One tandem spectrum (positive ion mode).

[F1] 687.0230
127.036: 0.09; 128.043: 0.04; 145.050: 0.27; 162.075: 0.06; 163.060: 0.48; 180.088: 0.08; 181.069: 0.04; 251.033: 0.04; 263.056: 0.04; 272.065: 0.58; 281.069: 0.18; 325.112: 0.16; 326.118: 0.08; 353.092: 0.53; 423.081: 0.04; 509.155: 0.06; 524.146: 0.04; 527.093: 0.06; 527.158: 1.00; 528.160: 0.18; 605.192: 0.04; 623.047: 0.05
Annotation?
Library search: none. Formula: undetermined. Small ions: 163.060 C6H11O5+, 145.050 C6H9O4+. Commonly read as 163.060 (hexose oxonium), though other structures fit. Observed at 14 s.

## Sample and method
Source given for the study: food metagenome
MS platform: maXis
Study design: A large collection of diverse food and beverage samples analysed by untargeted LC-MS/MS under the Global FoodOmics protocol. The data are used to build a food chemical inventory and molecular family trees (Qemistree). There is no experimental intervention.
Material: pinto beans
Study: GFOP - subsets - Qemistree
MassIVE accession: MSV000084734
